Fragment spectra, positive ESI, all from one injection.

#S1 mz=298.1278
186.090 (100) (C12H12NO+) | 221.058 (69) | 185.081 (50) (C9H13O4+) | 234.113 (39) (C13H16NO3+ (CH2O2 + H2O lost)) | 108.070 (22) | 120.080 (21) (C8H10N+) | 204.032 (16) | 130.064 (15) (C9H8N+) | 132.080 (15) (C9H10N+) | 216.103 (11) (C13H14NO2+ (CH6O4 lost)) | 156.082 (10) (C11H10N+) | 280.118 (9) (C14H18NO5+ (H2O lost)) | 107.062 (9) | 262.108 (8) (C14H16NO4+ (2 H2O lost))
Result: Ion formula probably C14H20NO6+. This ion alone may not settle the call. It comes off at 0.7 min.

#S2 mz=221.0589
185.082 (100) (C10H9N4+ (HCl lost)) | 186.089 (95) | 108.069 (88) | 221.058 (42) (precursor) | 107.062 (32) (C6H7N2+) | 187.092 (15) | 159.079 (13) | 169.063 (13) | 170.072 (11) (C10H8N3+ (H2ClN lost)) | 109.073 (8) | 163.093 (6) | 204.033 (6) (C10H7ClN3+ (NH3 lost)) | 135.044 (5) | 158.081 (5)
Result: Likely formula C10H9ClN4 ([M+H]+, ion C10H10ClN4+). This scan alone may not settle the call. It comes off at 0.7 min.
Ranked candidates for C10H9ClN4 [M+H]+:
- 4-N-(6-chloropyridazin-3-yl)benzene-1,4-diamine, Nc1ccc(Nc2ccc(Cl)nn2)cc1: 0.26
- 4-N-(5-chloropyrimidin-2-yl)benzene-1,4-diamine, Nc1ccc(Nc2ncc(Cl)cn2)cc1: 0.04
- Nc1ccc(Nc2nccc(Cl)n2)cc1 (in silico): 0.03
- something else: 0.67

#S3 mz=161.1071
144.081 (100) (C10H10N+ (NH3 lost)) | 143.073 (54) | 145.084 (29) | 117.058 (25) | 115.054 (22) (C9H7+ (CH6N2 lost)) | 127.053 (16) | 117.072 (16) (C9H9+ (CH4N2 lost)) | 116.057 (16) | 155.060 (15) | 142.058 (13) | 146.090 (12) | 118.918 (10) | 137.963 (9) | 146.061 (9)
Result: [M+H]+ of C10H12N2, probably Tryptamine, NCCc1c[nH]c2ccccc12. Class: Indoles and derivatives. It comes off at 1.2 min.
Ranked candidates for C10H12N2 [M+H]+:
- Tryptamine, NCCc1c[nH]c2ccccc12: 0.77
- something else: 0.23

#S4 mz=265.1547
120.081 (100) (C8H10N+) | 103.054 (28) (C8H7+) | 219.144 (14) | 121.085 (13) | 104.055 (11) | 215.887 (10) | 206.980 (10) | 208.022 (10) | 95.995 (9) | 181.011 (9) | 185.895 (9) | 216.963 (9) | 218.107 (9) | 203.894 (9)
Result: Ion formula probably C14H21N2O3+. It comes off at 1.6 min.

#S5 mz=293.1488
147.045 (100) (C9H7O2+) | 144.080 (74) (C10H10N+) | 115.960 (52) | 136.076 (51) (C8H10NO+) | 133.973 (28) | 145.082 (25) | 119.048 (24) (C8H7O+) | 148.048 (18) | 158.100 (15) | 117.961 (14) | 234.905 (13) | 137.085 (13) | 188.935 (12) | 229.092 (12)
Result: Ion formula C15H21N2O4+; adduct and structure open. This scan alone may not settle the call. It comes off at 1.9 min.

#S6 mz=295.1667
136.076 (100) (C8H10NO+) | 119.049 (60) (C8H7O+) | 147.043 (58) (C9H7O2+) | 137.076 (19) | 179.922 (19) | 147.072 (18) | 137.054 (15) (C3H9N2O4+) | 91.058 (14) | 295.169 (14) (precursor) | 198.885 (14) | 159.010 (14) | 169.989 (12) | 237.902 (12) | 109.067 (12)
Result: Likely formula C15H22N2O4 ([M+H]+, ion C15H23N2O4+). Class: Carboxylic acids and derivatives. This scan alone may not settle the call. It comes off at 2.3 min.

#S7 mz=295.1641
136.076 (100) (C8H10NO+) | 147.044 (52) (C9H7O2+) | 119.049 (47) (C8H7O+) | 91.056 (15) (C7H7+) | 251.051 (12) | 115.962 (11) | 140.996 (10) | 148.047 (10) | 152.053 (10) | 246.056 (10) | 131.062 (9) (C8H7N2+) | 194.990 (9) | 166.993 (9) | 147.079 (9) (C10H11O+)
Result: Ion formula probably C15H23N2O4+. Class: Carboxylic acids and derivatives. It comes off at 2.4 min.

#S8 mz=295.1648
136.076 (100) (C8H10NO+) | 119.049 (44) (C8H7O+) | 147.045 (43) (C9H7O2+) | 148.049 (23) | 137.081 (16) | 107.048 (15) (C7H7O+) | 254.915 (14) | 99.892 (12) | 198.873 (12) | 159.006 (11) | 295.161 (11) | 158.112 (10) | 166.017 (10) | 150.093 (9) (C9H12NO+)
Result: Likely formula C15H22N2O4 ([M+H]+, ion C15H23N2O4+). It comes off at 2.4 min.

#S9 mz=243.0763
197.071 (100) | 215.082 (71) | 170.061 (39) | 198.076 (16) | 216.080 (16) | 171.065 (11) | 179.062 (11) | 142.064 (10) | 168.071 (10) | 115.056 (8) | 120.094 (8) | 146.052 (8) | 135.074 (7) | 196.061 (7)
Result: Likely calcium adduct ion: CaC10H16N2ONa+. It comes off at 2.6 min.

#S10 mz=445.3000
199.179 (100) (C11H23N2O+) | 227.171 (70) | 215.130 (26) | 156.079 (23) (C11H10N+) | 173.129 (21) (C8H17N2O2+) | 240.140 (21) (C16H18NO+) | 120.080 (20) (C8H10N+) | 129.106 (20) | 229.126 (20) | 147.044 (19) (C9H7O2+) | 175.089 (17) (C10H11N2O+) | 213.156 (17) | 247.092 (17) (C9H15N2O6+) | 299.019 (16)
Result: Likely formula C21H40N4O6 ([M+H]+, ion C21H41N4O6+). This scan alone may not settle the call. It comes off at 3.4 min.

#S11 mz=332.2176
173.128 (100) (C8H17N2O2+) | 129.103 (17) (C6H13N2O+) | 110.975 (12) | 168.116 (12) | 235.115 (11) | 112.994 (10) | 149.060 (10) (C9H9O2+) | 184.078 (9) | 46.986 (9) | 295.138 (9) | 244.074 (9) | 165.009 (9) | 252.029 (8) | 261.151 (8)
Result: Ion formula probably C15H30N3O5+. This scan alone may not settle the call. It comes off at 3.4 min.
Ranked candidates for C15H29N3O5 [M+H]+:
- Ser-Leu-Leu, CC(C)CC(NC(=O)C(CC(C)C)NC(=O)C(N)CO)C(=O)O: 0.11
- Thr-Val-Leu, CC(C)CC(NC(=O)C(NC(=O)C(N)C(C)O)C(C)C)C(=O)O: 0.08
- Ser-Ile-Ile, CCC(C)C(NC(=O)C(NC(=O)C(N)CO)C(C)CC)C(=O)O: 0.06
- Ser-Leu-Ile, CCC(C)C(NC(=O)C(CC(C)C)NC(=O)C(N)CO)C(=O)O: 0.03
- Ser-Ile-Leu, CCC(C)C(NC(=O)C(N)CO)C(=O)NC(CC(C)C)C(=O)O: 0.03
- something else: 0.69

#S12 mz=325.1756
164.070 (100) (C9H10NO2+) | 136.077 (47) (C8H10NO+) | 182.081 (15) (C9H12NO3+) | 238.043 (7) | 166.076 (7) | 165.073 (7) | 124.074 (5) (C7H10NO+) | 137.077 (5) | 223.150 (5) | 267.066 (5) | 285.014 (5) | 253.112 (5) | 283.026 (4) | 183.083 (4)
Result: Ion formula probably C16H25N2O5+. This spectrum alone may not be enough to confirm it. It comes off at 3.8 min.

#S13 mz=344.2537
199.180 (100) (C11H23N2O+) | 185.165 (50) (C10H21N2O+) | 231.168 (37) (C11H23N2O3+) | 173.129 (31) (C8H17N2O2+) | 213.160 (28) (C11H21N2O2+) | 118.086 (26) (C5H12NO2+) | 136.077 (19) (C8H10NO+) | 120.082 (15) (C8H10N+) | 139.063 (13) | 186.164 (13) | 265.092 (13) | 156.999 (13) | 213.049 (13) | 100.968 (12)
Result: [M+H]+ of C17H33N3O4; a weak lead is Val-Leu-Ile, CCC(C)C(NC(=O)C(CC(C)C)NC(=O)C(N)C(C)C)C(=O)O or something close to it. This scan alone may not settle the call. It comes off at 3.8 min.
Ranked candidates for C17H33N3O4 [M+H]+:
- Val-Ile-Ile, CCC(C)C(NC(=O)C(NC(=O)C(N)C(C)C)C(C)CC)C(=O)O: 0.05
- Val-Leu-Ile, CCC(C)C(NC(=O)C(CC(C)C)NC(=O)C(N)C(C)C)C(=O)O: 0.04
- Val-Ile-Leu, CCC(C)C(NC(=O)C(N)C(C)C)C(=O)NC(CC(C)C)C(=O)O: 0.04
- something else: 0.87

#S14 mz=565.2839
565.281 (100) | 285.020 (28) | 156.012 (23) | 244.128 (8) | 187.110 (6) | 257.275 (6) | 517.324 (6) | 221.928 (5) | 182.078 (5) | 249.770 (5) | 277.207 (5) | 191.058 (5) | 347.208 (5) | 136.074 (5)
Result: Ion formula probably C24H46NaO13+. This ion alone may not settle the call. It comes off at 3.8 min.

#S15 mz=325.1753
164.071 (100) (C9H10NO2+) | 136.076 (63) (C8H10NO+) | 182.082 (25) (C9H12NO3+) | 126.093 (19) (C7H12NO+) | 165.071 (13) | 137.063 (7) | 122.058 (6) | 165.107 (5) | 120.084 (4) | 138.079 (4) | 127.095 (4) | 183.067 (4) | 229.149 (4) | 290.136 (3)
Result: Ion formula probably C16H25N2O5+. This spectrum alone may not be enough to confirm it. It comes off at 3.8 min.

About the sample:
Organism or sample type: Homo sapiens
Instrument: maXis
Study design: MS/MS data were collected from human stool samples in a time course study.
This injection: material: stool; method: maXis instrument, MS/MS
Study: Human Stool Study from Human Stool
